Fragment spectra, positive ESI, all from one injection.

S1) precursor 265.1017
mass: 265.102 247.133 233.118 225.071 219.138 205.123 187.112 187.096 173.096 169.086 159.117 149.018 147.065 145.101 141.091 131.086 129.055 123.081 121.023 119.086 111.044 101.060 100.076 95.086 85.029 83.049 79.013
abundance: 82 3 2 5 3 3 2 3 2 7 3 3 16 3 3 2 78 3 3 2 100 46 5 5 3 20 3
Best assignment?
Small ions: 147.065 C6H11O4+, 129.055 C6H9O3+, 111.044 C6H7O2+, 101.060 C5H9O2+, 83.049 C5H7O+. RT 453 s.

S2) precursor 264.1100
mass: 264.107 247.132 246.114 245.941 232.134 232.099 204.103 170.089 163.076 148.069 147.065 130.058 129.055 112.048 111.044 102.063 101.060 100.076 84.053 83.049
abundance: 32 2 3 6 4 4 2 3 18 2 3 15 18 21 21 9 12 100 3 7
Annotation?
Small ions: 129.055 C6H9O3+, 111.044 C6H7O2+, 101.060 C5H9O2+, 100.076 C5H10NO+, 83.049 C5H7O+. RT 454 s.

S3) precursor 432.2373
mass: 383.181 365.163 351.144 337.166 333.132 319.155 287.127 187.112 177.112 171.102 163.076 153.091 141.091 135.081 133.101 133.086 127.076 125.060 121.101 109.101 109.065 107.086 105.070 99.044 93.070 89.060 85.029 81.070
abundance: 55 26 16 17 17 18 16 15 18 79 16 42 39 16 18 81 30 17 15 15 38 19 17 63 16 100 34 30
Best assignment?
Small ions: 171.102 C9H15O3+, 141.091 C8H13O2+, 135.081 C9H11O+, 133.101 C10H13+, 133.086 C6H13O3+, 127.076 C7H11O2+, 125.060 C7H9O2+, 121.101 C9H13+, 109.101 C8H13+, 109.065 C7H9O+, 107.086 C8H11+, 105.070 C8H9+, 99.044 C5H7O2+, 93.070 C7H9+, 89.060 C4H9O2+, 85.029 C4H5O2+, 81.070 C6H9+. Tentative formulas, best first: C24H34NO6+ (score 0.24, explains 90%). RT 459 s.

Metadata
Source given for the study: environmental samples
MS platform: Q Exactive
Setting: coral reef, Moorea
Material: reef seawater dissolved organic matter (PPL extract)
Extract: solid-phase extraction (PPL)
Dataset: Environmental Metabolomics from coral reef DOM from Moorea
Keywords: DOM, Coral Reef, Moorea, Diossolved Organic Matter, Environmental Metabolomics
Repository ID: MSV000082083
